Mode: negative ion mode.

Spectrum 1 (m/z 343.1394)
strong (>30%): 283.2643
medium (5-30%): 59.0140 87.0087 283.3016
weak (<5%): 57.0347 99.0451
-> Best ion formula, uncertain: C16H23O8-. This scan alone may not settle the call. Much of the strong signal is not assigned to this ion. The spectrum may be mixed. Retention time: 6.2 min. CE 30.

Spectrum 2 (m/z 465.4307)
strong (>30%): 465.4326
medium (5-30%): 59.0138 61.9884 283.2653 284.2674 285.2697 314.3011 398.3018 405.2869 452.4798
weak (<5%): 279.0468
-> Best ion formula, uncertain: C30H57O3-. Retention time: 6.2 min. CE 30.

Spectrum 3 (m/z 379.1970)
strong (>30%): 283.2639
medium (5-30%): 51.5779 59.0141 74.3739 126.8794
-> Composition C17H31O9-; not identified further. Another ion of the same compound would help confirm this. Much of the strong signal is not assigned to this ion. The spectrum may be mixed. Retention time: 6.2 min. CE 30.

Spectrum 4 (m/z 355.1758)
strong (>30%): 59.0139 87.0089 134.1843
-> Best ion formula, uncertain: C18H27O7-. (p = 0.56) The spectrum may be mixed. Retention time: 6.2 min. CE 30.
Annotated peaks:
  87.0089 C3H3O3-
  59.0139 C2H3O2-

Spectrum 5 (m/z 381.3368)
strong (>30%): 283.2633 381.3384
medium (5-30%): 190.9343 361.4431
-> Likely formula C24H46O3 ([M-H]-, ion C24H45O3-). (p = 0.83) The spectrum may be mixed. Retention time: 6.2 min. CE 30.
Annotated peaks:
  381.3384 precursor
  283.2633 C18H35O2-

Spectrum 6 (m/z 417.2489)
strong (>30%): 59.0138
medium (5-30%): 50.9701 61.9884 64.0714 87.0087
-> Best ion formula, uncertain: C21H37O8-. (p = 0.66) The spectrum may be mixed. Retention time: 6.2 min. CE 30.
Annotated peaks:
  87.0087 C3H3O3-
  59.0138 C2H3O2-

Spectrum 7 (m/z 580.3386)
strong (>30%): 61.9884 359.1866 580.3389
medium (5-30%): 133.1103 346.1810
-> Best ion formula, uncertain: C33H46N3O6-. This scan alone may not settle the call. (p = 0.79). Retention time: 6.2 min. CE 30.
Annotated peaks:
  580.3389 precursor
  359.1866 C21H27O5-
  346.1810 C23H24NO2-

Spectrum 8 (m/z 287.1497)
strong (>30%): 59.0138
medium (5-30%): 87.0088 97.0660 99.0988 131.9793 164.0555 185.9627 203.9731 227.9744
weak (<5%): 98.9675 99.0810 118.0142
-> Best ion formula, uncertain: C14H23O6-. (p = 0.57) The spectrum may be mixed. Retention time: 6.2 min. CE 30.
Annotated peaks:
  99.0810 C6H11O-
  97.0660 C6H9O-
  87.0088 C3H3O3-
  59.0138 C2H3O2-

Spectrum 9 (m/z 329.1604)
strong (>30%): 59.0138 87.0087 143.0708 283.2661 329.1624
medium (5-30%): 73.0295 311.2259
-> Best ion formula, uncertain: C16H25O7-. This scan alone may not settle the call. (p = 0.88). Retention time: 6.2 min. CE 30.
Annotated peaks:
  329.1624 precursor
  143.0708 C7H11O3-
  87.0087 C3H3O3-
  73.0295 C3H5O2-
  59.0138 C2H3O2-

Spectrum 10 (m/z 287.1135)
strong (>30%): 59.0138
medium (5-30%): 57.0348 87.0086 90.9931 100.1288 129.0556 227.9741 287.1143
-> Best ion formula, uncertain: C13H19O7-. (p = 0.56) The spectrum may be mixed. Retention time: 6.2 min. CE 30.
Annotated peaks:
  287.1143 precursor
  129.0556 C6H9O3-
  87.0086 C3H3O3-
  59.0138 C2H3O2-
  57.0348 C3H5O-

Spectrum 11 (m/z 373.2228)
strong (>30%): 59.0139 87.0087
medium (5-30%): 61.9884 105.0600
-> Best ion formula, uncertain: C19H33O7-. This scan alone may not settle the call. (p = 0.75) The spectrum may be mixed. Retention time: 6.2 min. CE 30.
Annotated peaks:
  87.0087 C3H3O3-
  59.0139 C2H3O2-

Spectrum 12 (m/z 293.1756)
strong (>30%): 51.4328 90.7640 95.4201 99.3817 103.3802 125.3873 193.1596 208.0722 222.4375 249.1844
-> Likely formula C17H26O4 ([M-H]-, ion C17H25O4-). Much of the strong signal is not assigned to this ion. Retention time: 6.2 min. CE 30.

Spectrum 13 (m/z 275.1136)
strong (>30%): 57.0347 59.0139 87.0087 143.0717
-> Best ion formula, uncertain: C12H19O7-. (p = 0.57) The spectrum may be mixed. Retention time: 6.2 min. CE 30.
Annotated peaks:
  143.0717 C7H11O3-
  87.0087 C3H3O3-
  59.0139 C2H3O2-
  57.0347 C3H5O-

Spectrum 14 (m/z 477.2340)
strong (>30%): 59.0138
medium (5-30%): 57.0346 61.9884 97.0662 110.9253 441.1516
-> Composition C22H37O11-; not identified further. This scan alone may not settle the call. (p = 0.91) The spectrum may be mixed. Retention time: 6.2 min. CE 30.
Annotated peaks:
  97.0662 C6H9O-
  59.0138 C2H3O2-
  57.0346 C3H5O-

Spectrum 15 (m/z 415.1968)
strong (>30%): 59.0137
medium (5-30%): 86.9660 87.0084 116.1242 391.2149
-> Formula: undetermined. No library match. The spectrum may be mixed. Retention time: 6.2 min. CE 30.

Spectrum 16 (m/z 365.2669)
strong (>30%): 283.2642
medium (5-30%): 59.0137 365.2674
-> Best ion formula, uncertain: C20H38NaO4-. Another ion of the same compound would help confirm this. (p = 0.72). Retention time: 6.2 min. CE 30.
Annotated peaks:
  365.2674 precursor
  283.2642 C18H35O2-
  59.0137 C2H3O2-

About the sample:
Sample origin: Caenorhabditis elegans
MS platform: Thermo Orbitrap ID-X Tribrid
Study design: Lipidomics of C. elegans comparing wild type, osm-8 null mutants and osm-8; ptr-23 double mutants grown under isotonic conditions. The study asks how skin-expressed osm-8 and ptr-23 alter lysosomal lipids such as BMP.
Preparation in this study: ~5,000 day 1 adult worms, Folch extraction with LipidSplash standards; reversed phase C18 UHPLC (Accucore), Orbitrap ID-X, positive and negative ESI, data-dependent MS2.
Material: whole worms (day 1 adults)
Method: negative mode lipidomics, C18
Time: day 1 adult
Medium: NGM plates with OP50, 51 mM NaCl
Genotype: osm-8(dr170) mutant
Dataset: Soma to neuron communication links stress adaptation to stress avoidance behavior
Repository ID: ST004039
